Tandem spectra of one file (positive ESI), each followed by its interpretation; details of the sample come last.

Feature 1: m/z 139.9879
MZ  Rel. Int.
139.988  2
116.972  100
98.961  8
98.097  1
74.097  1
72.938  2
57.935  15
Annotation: Reads as inorganic or metal-containing ion. This scan alone may not settle the call. (p = 0.78). Eluted at 12.9 min.

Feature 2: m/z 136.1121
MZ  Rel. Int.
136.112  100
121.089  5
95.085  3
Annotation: The ion is C9H14N+. This scan alone may not settle the call. (p = 0.98). Eluted at 13.0 min.
Fragment ions: 95.085 C7H11+ (C2H3N lost); 121.089 C8H11N+•; 136.112 precursor

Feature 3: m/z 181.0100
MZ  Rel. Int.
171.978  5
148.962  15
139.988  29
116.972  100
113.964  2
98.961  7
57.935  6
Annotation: Reads as inorganic or metal-containing ion. (p = 0.80). Eluted at 13.2 min.

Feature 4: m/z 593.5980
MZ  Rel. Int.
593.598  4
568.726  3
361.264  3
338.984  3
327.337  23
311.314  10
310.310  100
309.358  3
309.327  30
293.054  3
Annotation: [M+H]+ of C38H76N2O2; a weak lead is CCCCCCCCCCCCCCCCCC(=O)NCCNC(=O)CCCCCCCCCCCCCCCCC or something close to it. Class: Fatty Acyls. (p = 0.52). Eluted at 13.2 min.
Chance of each structure for C38H76N2O2 [M+H]+: CCCCCCCCCCCCCCCCCC(=O)NCCNC(=O)CCCCCCCCCCCCCCCCC: 0.44; none of these: 0.56
Fragment ions: 309.327 C20H41N2+; 310.310 C20H40NO+; 327.337 C20H43N2O+; 593.598 precursor

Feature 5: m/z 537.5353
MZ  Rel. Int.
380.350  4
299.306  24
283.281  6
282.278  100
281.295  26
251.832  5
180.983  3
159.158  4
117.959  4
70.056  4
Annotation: [M+H]+ of C34H68N2O2; a weak lead is N-[2-(hexadecanoylamino)ethyl]hexadecanamide, CCCCCCCCCCCCCCCC(=O)NCCNC(=O)CCCCCCCCCCCCCCC or something close to it. (p = 0.50). Eluted at 13.3 min.
Chance of each structure for C34H68N2O2 [M+H]+: N-[2-(hexadecanoylamino)ethyl]hexadecanamide, CCCCCCCCCCCCCCCC(=O)NCCNC(=O)CCCCCCCCCCCCCCC: 0.39; none of these: 0.61
Fragment ions: 281.295 C18H37N2+; 282.278 C18H36NO+; 299.306 C18H39N2O+

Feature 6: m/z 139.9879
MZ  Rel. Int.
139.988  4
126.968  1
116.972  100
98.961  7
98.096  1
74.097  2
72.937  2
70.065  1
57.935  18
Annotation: Reads as inorganic or metal-containing ion. This scan alone may not settle the call. (p = 0.78). Eluted at 13.4 min.

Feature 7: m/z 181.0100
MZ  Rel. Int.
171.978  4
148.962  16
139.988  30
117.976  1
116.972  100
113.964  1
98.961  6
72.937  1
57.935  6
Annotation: Reads as inorganic or metal-containing ion. (p = 0.80). Eluted at 13.7 min.

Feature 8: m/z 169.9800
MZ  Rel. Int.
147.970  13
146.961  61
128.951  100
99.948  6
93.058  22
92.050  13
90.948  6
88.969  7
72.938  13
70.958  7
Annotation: Reads as inorganic or metal-containing ion. (p = 0.80). Eluted at 13.7 min.

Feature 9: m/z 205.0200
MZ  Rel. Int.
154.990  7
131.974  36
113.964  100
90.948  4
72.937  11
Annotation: Reads as inorganic or metal-containing ion. (p = 0.80). Eluted at 13.7 min.

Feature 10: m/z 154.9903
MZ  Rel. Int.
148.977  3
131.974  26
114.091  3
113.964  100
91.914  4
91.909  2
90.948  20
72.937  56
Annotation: Reads as inorganic or metal-containing ion. (p = 0.80). Eluted at 13.7 min.

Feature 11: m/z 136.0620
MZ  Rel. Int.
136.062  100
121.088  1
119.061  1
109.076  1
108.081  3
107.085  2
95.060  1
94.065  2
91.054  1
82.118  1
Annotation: The ion is C5H6N5+. Eluted at 13.7 min.

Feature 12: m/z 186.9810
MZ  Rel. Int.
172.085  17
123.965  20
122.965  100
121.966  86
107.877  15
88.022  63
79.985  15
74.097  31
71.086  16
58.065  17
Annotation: Reads as inorganic or metal-containing ion. (p = 0.80). Eluted at 13.7 min.

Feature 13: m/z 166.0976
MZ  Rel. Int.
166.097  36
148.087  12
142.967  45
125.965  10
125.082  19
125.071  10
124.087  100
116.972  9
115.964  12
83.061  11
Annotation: Ion C8H12N3O+, likely [M+H]+ of C8H11N3O; structure open. (p = 0.81). Eluted at 13.7 min.
Fragment ions: 83.061 C4H7N2+ (C4H5NO lost); 124.087 C6H10N3+ (C2H2O lost); 125.071 C6H9N2O+ (C2H3N lost); 148.087 C8H10N3+ (H2O lost); 166.097 precursor

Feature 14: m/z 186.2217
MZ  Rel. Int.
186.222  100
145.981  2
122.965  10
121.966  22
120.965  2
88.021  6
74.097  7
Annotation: Tentative composition C12H28N+. Eluted at 13.7 min.

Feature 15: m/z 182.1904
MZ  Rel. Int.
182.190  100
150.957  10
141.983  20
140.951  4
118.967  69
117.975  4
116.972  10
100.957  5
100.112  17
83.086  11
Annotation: The ion is C12H24N+. Eluted at 13.8 min.

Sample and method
MS platform: Q Exactive
Study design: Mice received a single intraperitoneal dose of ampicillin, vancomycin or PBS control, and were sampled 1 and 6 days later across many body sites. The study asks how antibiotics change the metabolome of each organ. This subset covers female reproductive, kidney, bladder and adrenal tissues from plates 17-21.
Run type: blank
Method: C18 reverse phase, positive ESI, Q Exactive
Data set: ABX 3D Mouse Plates 17-21
